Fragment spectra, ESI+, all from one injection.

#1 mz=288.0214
**vs (above 70% of base peak)** 157.0152,156.0117 [C6H6NO2S+],288.0208 [C10H11ClN3O3S+ (precursor)]
**s (30-70%)** 109.0483,108.0449 [C6H6NO+],93.0534
**m (10-30%)** 92.0501 [C6H6N+],68.0503 [C4H6N+],159.0107 [C4H5N3O2S+•],65.0394 [C5H5+]
-> Composition C10H11ClN3O3S+; not identified further. Confidence 0.92. RT = 143 s

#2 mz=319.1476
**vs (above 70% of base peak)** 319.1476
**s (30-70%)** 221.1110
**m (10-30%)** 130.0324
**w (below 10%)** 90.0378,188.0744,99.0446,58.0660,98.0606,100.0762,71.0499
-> Ranked ion formulas (unconfirmed): C17H23N2O2S+ (score 0.81, explains 100%). Top candidate: [M+H]+ of C17H22N2O2S. Assuming C17H23N2O2S+: fragments: 221.1110 C12H17N2S+, 188.0744 C8H14NO2S+, 130.0324 C5H8NOS+, 100.0762 C5H10NO+, 99.0446 C5H7O2+, 98.0606 C5H8NO+, 90.0378 C3H8NS+, 71.0499 C4H7O+, 58.0660 C3H8N+. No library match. RT = 143 s

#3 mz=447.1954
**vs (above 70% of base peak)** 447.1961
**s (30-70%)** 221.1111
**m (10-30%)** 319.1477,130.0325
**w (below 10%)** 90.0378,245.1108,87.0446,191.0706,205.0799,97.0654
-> Fragments with one fitting formula: 97.0654 C6H9O+, 87.0446 C4H7O2+. Formula: undetermined. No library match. RT = 144 s

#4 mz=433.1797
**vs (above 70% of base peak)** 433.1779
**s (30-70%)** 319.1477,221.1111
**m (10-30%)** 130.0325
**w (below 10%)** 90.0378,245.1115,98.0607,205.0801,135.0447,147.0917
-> Ranked ion formulas (unconfirmed): C22H29N2O5S+ (score 0.10, explains 81%). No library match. RT = 144 s

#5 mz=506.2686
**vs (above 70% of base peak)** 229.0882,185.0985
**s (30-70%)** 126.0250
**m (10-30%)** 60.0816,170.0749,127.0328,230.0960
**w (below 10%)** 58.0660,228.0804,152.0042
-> Fragments with one fitting formula: 60.0816 C3H10N+, 58.0660 C3H8N+. Formula: undetermined. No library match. RT = 144 s

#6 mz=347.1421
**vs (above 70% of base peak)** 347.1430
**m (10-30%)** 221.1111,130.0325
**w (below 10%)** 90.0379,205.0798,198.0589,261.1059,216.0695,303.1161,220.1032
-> Ranked ion formulas (unconfirmed): C18H23N2O3S+ (score 0.86, explains 88%). Top candidate: [M+H]+ of C18H22N2O3S. Assuming C18H23N2O3S+: fragment formulas: 261.1059 C14H17N2OS+, 221.1111 C12H17N2S+, 216.0695 C9H14NO3S+, 205.0798 C11H13N2S+, 198.0589 C9H12NO2S+, 130.0325 C5H8NOS+, 90.0379 C3H8NS+. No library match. RT = 145 s

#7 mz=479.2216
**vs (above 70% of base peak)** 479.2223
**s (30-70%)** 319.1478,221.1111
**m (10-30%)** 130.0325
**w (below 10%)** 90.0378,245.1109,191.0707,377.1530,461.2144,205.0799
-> Ranked ion formulas (unconfirmed): C24H35N2O6S+ (score 0.20, explains 95%). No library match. RT = 146 s

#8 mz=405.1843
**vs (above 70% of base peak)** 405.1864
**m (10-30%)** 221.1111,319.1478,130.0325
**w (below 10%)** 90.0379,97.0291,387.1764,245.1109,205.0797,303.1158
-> Losses from the precursor: H2O to 387.1764. Ranked ion formulas (unconfirmed): C21H29N2O4S+ (score 0.58, explains 96%). Top candidate: [M+H]+ of C21H28N2O4S. Assuming C21H29N2O4S+: main product ions: 387.1764 C21H27N2O3S+, 319.1478 C17H23N2O2S+, 245.1109 C14H17N2S+, 221.1111 C12H17N2S+, 205.0797 C11H13N2S+, 130.0325 C5H8NOS+, 97.0291 C5H5O2+, 90.0379 C3H8NS+. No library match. RT = 146 s

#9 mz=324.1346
**vs (above 70% of base peak)** 233.0800 [C11H11N3O3+•],292.1085 [C17H14N3O2+ (loss of CH4O)],120.0449 [C7H6NO+]
**m (10-30%)** 190.0617 [C9H8N3O2+],218.0565 [C10H8N3O3+],324.1359 [C18H18N3O3+ (precursor)],147.0559 [C8H7N2O+],218.0919,91.0549 [C7H7+],118.0657 [C8H8N+]
-> Best ion formula, uncertain: C18H18N3O3+. A better scan would help confirm this. Confidence 0.89. RT = 146 s

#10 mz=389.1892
**vs (above 70% of base peak)** 389.1898 [C21H29N2O3S+ (precursor)]
**s (30-70%)** 221.1110 [C12H17N2S+]
**m (10-30%)** 130.0324 [C5H8NOS+]
**w (below 10%)** 90.0378 [C3H8NS+],57.0344 [C3H5O+],113.0601 [C6H9O2+],245.1108,95.0498 [C6H7O+],205.0797 [C11H13N2S+],147.0920 [C9H11N2+]
-> Ion C21H29N2O3S+, likely [M+H]+ of C21H28N2O3S; structure open. Likely class: Benzene and substituted derivatives. Confidence 0.84. RT = 147 s

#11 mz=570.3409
**vs (above 70% of base peak)** 184.0738 [C5H15NO4P+],104.1076 [C5H14NO+]
**s (30-70%)** 86.0971 [C5H12N+]
**m (10-30%)** 125.0002 [C2H6O4P+],570.3403 [C26H53NO10P+ (precursor)],552.3313 [C26H51NO9P+ (loss of H2O)],60.0816 [C3H10N+],412.2092
**w (below 10%)** 534.3221 [C26H49NO8P+ (loss of 2 H2O)],452.2404
-> A weak lead: LPC 18:1;O3, C26H52NO10P, [M+H]+. A better scan would help confirm this. Confidence 0.85. RT = 147 s

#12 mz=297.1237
**vs (above 70% of base peak)** 150.0917 [C9H12NO+]
**s (30-70%)** 297.1236 [C17H17N2O3+ (precursor)],120.0449 [C7H6NO+]
**m (10-30%)** 91.0548 [C7H7+],118.0419 [C8H6O+•],105.0705 [C8H9+],118.0654 [C8H8N+]
**w (below 10%)** 107.0500 [C7H7O+],79.0549 [C6H7+],67.0550 [C5H7+]
-> Ion C17H17N2O3+, likely [M+H]+ of C17H16N2O3; structure open. Confidence 0.82. RT = 147 s

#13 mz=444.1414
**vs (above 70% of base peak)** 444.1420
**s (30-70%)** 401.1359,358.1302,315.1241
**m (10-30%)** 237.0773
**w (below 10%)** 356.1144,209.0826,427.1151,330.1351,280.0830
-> Likely metal adduct ion. Confidence 0.58. RT = 148 s

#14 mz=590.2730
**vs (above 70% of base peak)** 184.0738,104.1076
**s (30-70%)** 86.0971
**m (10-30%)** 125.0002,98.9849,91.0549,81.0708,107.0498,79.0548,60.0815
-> Fragments with one fitting formula: 107.0498 C7H7O+, 104.1076 C5H14NO+, 91.0549 C7H7+, 86.0971 C5H12N+, 81.0708 C6H9+, 79.0548 C6H7+, 60.0815 C3H10N+. Ranked ion formulas (unconfirmed): C27H45NO11P+ (score 0.12, explains 96%). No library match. RT = 148 s

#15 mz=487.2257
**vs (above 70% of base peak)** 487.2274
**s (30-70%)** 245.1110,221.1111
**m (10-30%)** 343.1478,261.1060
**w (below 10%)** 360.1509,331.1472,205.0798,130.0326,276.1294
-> Ranked ion formulas (unconfirmed): C26H35N2O5S+ (score 0.57, explains 97%). Assuming C26H35N2O5S+: assigned ions: 343.1478 C19H23N2O2S+, 261.1060 C14H17N2OS+, 245.1110 C14H17N2S+, 221.1111 C12H17N2S+, 205.0798 C11H13N2S+, 130.0326 C5H8NOS+. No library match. RT = 149 s

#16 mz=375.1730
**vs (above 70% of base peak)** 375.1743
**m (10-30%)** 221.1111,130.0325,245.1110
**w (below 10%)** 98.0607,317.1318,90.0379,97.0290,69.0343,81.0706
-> Ranked ion formulas (unconfirmed): C20H27N2O3S+ (score 0.52, explains 87%). Top candidate: [M+H]+ of C20H26N2O3S. Assuming C20H27N2O3S+: main product ions: 245.1110 C14H17N2S+, 221.1111 C12H17N2S+, 130.0325 C5H8NOS+, 98.0607 C5H8NO+, 97.0290 C5H5O2+, 90.0379 C3H8NS+, 81.0706 C6H9+, 69.0343 C4H5O+. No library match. RT = 150 s

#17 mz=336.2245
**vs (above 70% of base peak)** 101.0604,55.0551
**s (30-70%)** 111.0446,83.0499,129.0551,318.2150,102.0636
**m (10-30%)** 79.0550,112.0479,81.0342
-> Composition C20H31O4+; not identified further. What was isolated is the M+1 isotope of that ion. Confidence 0.94. RT = 151 s

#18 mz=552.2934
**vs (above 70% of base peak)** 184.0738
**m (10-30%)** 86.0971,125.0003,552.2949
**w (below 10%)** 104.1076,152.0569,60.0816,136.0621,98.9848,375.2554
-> Fragments with one fitting formula: 104.1076 C5H14NO+, 86.0971 C5H12N+, 60.0816 C3H10N+. Formula: undetermined. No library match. RT = 151 s

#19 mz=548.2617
**vs (above 70% of base peak)** 548.2621 [C25H43NO10P+ (precursor)],407.2440 [C23H35O6+]
**s (30-70%)** 129.0551 [C6H9O3+],469.1994 [C23H34O8P+ (loss of C2H9NO2)],530.2529 [C25H41NO9P+ (loss of H2O)],55.0187 [C3H3O+],98.9848 [H4O4P+],315.1959,389.2332
**m (10-30%)** 297.1851
-> Best ion formula, uncertain: C25H43NO10P+. Confidence 0.75. RT = 151 s

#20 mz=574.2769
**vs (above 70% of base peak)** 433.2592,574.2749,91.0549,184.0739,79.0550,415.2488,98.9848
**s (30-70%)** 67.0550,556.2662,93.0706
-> Ranked ion formulas (unconfirmed): C32H41NNaO7+ (score 0.60, explains 95%); C29H45KNO8+ (score 0.12, explains 95%). Top candidate: [M+Na]+ of C32H41NO7. Assuming C32H41NNaO7+: main product ions: 184.0739 C10H11NNaO+, 93.0706 C7H9+, 91.0549 C7H7+, 79.0550 C6H7+, 67.0550 C5H7+. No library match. RT = 152 s

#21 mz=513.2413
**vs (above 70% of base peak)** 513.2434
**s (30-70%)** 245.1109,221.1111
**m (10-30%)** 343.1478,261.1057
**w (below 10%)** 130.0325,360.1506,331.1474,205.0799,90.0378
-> Formula: undetermined. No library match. RT = 153 s

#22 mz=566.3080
**vs (above 70% of base peak)** 184.0737
**m (10-30%)** 86.0971 [C5H12N+],125.0002,566.3096 [C24H50NNaO10P+ (precursor)]
**w (below 10%)** 60.0816 [C3H10N+],104.1076 [C5H14NO+],98.9847,71.0736,67.0550
-> Best ion formula, uncertain: C24H50NNaO10P+. Another ion of the same compound would help confirm this. Confidence 0.73. RT = 153 s

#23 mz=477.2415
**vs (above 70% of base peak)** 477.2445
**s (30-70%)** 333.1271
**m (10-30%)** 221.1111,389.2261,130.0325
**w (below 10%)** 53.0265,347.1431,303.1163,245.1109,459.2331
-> Losses from the precursor: H2O to 459.2331. Ranked ion formulas (unconfirmed): C25H37N2O5S+ (score 0.80, explains 81%). Top candidate: [M+H]+ of C25H36N2O5S. Assuming C25H37N2O5S+: main product ions: 459.2331 C25H35N2O4S+, 389.2261 C22H33N2O2S+, 347.1431 C18H23N2O3S+, 333.1271 C17H21N2O3S+, 245.1109 C14H17N2S+, 221.1111 C12H17N2S+, 130.0325 C5H8NOS+. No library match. RT = 154 s

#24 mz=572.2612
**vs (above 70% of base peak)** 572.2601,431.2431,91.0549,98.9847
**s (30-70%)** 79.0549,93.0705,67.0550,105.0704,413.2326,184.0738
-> Ranked ion formulas (unconfirmed): C27H43NO10P+ (score 0.77, explains 95%); C32H39NNaO7+ (score 0.16, explains 95%). Top candidate: [M+H]+ of C27H42NO10P. Assuming C27H43NO10P+: fragments: 184.0738 C5H15NO4P+, 105.0704 C8H9+, 98.9847 H4O4P+, 93.0705 C7H9+, 91.0549 C7H7+, 79.0549 C6H7+, 67.0550 C5H7+. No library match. RT = 155 s

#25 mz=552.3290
**vs (above 70% of base peak)** 184.0737 [C5H15NO4P+]
**s (30-70%)** 104.1076 [C5H14NO+],86.0971 [C5H12N+]
**m (10-30%)** 125.0002 [C2H6O4P+],552.3312 [C26H51NO9P+ (precursor)],60.0816 [C3H10N+],534.3209 [C26H49NO8P+ (loss of H2O)]
**w (below 10%)** 71.0737,98.9848 [H4O4P+],67.0550
-> A weak lead: LPC 18:2;O2, C26H50NO9P, [M+H]+. Confidence 0.90. RT = 155 s

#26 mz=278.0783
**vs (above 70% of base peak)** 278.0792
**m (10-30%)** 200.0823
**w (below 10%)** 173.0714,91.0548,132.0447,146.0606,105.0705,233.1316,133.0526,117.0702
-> Best ion formula, uncertain: C15H13NNaO3+. RT = 155 s

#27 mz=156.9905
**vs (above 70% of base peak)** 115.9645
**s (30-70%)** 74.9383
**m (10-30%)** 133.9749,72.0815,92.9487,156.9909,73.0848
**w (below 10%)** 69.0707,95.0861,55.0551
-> Likely inorganic or metal-containing ion. Confidence 0.80. RT = 156 s

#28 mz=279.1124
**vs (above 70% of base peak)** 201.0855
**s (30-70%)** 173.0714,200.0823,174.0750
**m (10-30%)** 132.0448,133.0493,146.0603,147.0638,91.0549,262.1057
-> Composition C17H15N2O2+; not identified further. A better scan would help confirm this. RT = 157 s

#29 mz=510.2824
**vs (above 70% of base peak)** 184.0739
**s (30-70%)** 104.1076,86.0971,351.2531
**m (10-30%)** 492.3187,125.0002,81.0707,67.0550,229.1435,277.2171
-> Fragments with one fitting formula: 104.1076 C5H14NO+, 86.0971 C5H12N+, 81.0707 C6H9+, 67.0550 C5H7+. Formula: undetermined. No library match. RT = 157 s

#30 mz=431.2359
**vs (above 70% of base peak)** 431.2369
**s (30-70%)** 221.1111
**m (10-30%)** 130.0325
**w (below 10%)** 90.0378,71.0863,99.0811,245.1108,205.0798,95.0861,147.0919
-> Ranked ion formulas (unconfirmed): C24H35N2O3S+ (score 0.86, explains 93%). Top candidate: [M+H]+ of C24H34N2O3S. Assuming C24H35N2O3S+: peaks explained: 221.1111 C12H17N2S+, 205.0798 C11H13N2S+, 130.0325 C5H8NOS+, 99.0811 C6H11O+, 95.0861 C7H11+, 90.0378 C3H8NS+, 71.0863 C5H11+. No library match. RT = 157 s

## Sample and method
Organism: Mus musculus
Mass spectrometer: Q Exactive Plus
Run details: method: C8 reverse phase, positive polarity, ddMS2, Q Exactive Plus; health: influenza; extract: methanol-water then dichloromethane-methanol; treatment: influenza A virus infection; material: lung tissue; latitude and longitude as deposited: 35.19 N, 97.44 W
Dataset: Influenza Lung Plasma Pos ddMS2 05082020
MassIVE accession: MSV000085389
